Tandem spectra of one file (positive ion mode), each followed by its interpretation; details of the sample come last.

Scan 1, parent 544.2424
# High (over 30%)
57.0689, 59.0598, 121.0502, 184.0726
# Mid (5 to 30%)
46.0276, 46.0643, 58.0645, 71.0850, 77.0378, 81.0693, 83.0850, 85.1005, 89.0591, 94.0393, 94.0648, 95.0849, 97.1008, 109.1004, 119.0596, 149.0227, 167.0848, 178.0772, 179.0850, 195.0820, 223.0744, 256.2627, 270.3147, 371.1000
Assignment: By mass alone: 97.1008 C7H13+, 94.0648 C6H8N+. Retention 18.0 min.

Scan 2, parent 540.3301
# High (over 30%)
184.0728 [C5H15NO4P+]
# Mid (5 to 30%)
45.0326 [C2H5O+], 55.0534 [C4H7+], 57.0690 [C4H9+], 58.0645 [C3H8N+], 59.0598, 67.0534 [C5H7+], 69.0692 [C5H9+], 71.0849 [C5H11+], 77.0379 [C6H5+], 80.9468, 81.0692 [C6H9+], 83.0849 [C6H11+], 89.0590 [C4H9O2+], 91.0537 [C7H7+], 95.0847 [C7H11+], 97.1008 [C7H13+], 109.1004 [C8H13+], 178.0771, 355.0692, 371.1002
# Low (up to 5%)
79.0536, 85.1004 [C6H13+], 152.0610, 165.0695, 185.0762, 429.0872, 445.1186
Assignment: Ion formula probably C25H51NO9P+. The call may need more than this one scan. Retention 18.0 min.

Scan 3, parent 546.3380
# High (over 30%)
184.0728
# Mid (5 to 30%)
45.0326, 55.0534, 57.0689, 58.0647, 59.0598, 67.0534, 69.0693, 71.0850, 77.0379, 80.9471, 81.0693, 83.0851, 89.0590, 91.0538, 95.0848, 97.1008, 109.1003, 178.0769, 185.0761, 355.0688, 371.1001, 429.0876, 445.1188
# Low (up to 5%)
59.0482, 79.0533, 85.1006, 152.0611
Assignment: By mass alone: 97.1008 C7H13+, 91.0538 C7H7+, 58.0647 C3H8N+. Retention 18.0 min.

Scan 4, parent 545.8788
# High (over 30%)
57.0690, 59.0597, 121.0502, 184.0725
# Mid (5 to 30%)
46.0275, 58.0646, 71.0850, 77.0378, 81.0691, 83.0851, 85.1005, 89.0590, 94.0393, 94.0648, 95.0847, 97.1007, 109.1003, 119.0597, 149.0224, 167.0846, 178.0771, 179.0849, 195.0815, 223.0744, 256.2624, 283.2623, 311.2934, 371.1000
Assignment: By mass alone: 94.0648 C6H8N+. Retention 17.9 min.

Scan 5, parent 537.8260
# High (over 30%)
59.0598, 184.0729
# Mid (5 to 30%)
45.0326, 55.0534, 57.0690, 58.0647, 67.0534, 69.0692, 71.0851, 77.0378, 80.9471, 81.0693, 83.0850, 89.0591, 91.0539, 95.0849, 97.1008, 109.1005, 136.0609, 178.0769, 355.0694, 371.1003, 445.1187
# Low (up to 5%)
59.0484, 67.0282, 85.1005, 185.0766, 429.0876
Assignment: By mass alone: 97.1008 C7H13+, 91.0539 C7H7+. Retention 18.0 min.

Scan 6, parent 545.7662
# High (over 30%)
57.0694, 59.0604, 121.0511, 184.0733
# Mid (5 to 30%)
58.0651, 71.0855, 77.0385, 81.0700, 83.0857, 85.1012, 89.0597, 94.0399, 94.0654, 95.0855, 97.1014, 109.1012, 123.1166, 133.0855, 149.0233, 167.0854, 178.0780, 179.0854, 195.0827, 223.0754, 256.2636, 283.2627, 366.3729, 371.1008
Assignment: By mass alone: 123.1166 C9H15+, 109.1012 C8H13+, 97.1014 C7H13+, 95.0855 C7H11+, 94.0654 C6H8N+, 94.0399 C4H4N3+, 89.0597 C4H9O2+, 85.1012 C6H13+, 83.0857 C6H11+, 81.0700 C6H9+, 77.0385 C6H5+, 71.0855 C5H11+, 59.0604 C2H7N2+, 58.0651 C3H8N+. Retention 17.8 min.

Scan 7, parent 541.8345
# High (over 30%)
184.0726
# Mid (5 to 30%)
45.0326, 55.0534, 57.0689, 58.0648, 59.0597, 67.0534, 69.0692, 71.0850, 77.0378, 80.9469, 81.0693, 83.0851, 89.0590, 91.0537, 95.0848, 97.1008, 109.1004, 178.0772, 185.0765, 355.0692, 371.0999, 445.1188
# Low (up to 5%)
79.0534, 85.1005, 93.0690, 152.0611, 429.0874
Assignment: By mass alone: 97.1008 C7H13+, 58.0648 C3H8N+. Retention 17.9 min.

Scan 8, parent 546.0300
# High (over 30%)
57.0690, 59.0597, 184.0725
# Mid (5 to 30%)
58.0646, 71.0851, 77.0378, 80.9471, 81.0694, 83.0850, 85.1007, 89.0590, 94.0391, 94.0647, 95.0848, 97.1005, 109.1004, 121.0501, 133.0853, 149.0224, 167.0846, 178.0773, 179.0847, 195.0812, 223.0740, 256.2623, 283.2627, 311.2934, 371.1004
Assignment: Unknown. Retention 17.9 min.

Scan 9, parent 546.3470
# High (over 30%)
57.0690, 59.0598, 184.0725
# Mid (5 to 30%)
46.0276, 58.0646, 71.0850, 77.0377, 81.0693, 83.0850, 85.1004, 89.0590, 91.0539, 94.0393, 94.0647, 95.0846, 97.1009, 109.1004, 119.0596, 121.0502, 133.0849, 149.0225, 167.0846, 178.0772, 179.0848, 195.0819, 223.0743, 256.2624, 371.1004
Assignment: By mass alone: 97.1009 C7H13+, 94.0647 C6H8N+, 91.0539 C7H7+. Retention 18.0 min.

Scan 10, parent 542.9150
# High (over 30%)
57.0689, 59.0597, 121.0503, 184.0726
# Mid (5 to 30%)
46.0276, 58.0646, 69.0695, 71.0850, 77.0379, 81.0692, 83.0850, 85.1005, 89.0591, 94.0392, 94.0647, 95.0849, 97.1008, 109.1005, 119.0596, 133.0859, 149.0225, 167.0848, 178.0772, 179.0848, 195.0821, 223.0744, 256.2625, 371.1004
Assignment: By mass alone: 97.1008 C7H13+, 69.0695 C5H9+. Retention 18.0 min.

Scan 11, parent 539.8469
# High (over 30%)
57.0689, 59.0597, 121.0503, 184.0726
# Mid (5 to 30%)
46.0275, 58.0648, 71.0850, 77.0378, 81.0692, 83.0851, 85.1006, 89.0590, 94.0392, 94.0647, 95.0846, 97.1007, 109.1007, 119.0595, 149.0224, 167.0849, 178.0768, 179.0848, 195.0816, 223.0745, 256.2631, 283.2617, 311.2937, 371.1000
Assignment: By mass alone: 94.0647 C6H8N+, 83.0851 C6H11+, 58.0648 C3H8N+. Retention 17.9 min.

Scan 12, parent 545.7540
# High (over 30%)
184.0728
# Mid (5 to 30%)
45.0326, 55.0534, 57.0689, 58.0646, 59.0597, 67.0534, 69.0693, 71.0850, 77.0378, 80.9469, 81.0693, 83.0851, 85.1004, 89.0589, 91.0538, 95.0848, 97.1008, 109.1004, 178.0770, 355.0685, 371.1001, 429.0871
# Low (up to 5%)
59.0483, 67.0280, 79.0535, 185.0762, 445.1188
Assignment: By mass alone: 97.1008 C7H13+, 91.0538 C7H7+. Retention 18.0 min.

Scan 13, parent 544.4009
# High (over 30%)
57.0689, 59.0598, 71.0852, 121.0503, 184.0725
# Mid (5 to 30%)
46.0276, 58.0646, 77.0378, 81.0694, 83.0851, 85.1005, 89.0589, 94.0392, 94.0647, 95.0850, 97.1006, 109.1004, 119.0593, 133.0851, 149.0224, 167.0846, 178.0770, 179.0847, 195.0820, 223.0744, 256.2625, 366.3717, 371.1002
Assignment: By mass alone: 94.0647 C6H8N+, 83.0851 C6H11+, 71.0852 C5H11+. Retention 18.0 min.

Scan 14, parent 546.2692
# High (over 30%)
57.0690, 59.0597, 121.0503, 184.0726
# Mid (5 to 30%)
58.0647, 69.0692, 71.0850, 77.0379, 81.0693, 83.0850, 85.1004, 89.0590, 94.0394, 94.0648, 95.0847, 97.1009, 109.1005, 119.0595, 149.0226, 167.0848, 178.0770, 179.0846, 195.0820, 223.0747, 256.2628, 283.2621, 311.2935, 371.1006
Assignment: By mass alone: 97.1009 C7H13+, 94.0648 C6H8N+, 58.0647 C3H8N+. Retention 17.9 min.

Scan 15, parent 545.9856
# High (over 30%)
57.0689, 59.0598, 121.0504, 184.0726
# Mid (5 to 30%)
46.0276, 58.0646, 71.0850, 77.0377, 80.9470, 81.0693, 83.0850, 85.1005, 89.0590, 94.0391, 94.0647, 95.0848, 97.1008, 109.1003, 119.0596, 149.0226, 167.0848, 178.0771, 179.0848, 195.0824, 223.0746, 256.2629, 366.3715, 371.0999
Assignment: By mass alone: 97.1008 C7H13+, 94.0647 C6H8N+. Retention 18.0 min.

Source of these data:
Study organism: Water
Preparation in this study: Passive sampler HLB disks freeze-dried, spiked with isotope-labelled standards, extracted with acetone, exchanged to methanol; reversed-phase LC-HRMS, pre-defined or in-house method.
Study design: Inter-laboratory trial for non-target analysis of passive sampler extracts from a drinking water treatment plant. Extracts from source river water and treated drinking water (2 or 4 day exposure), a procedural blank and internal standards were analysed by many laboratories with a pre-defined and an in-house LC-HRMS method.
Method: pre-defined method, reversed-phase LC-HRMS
Material: river water passive sampler extract
Tags: Network
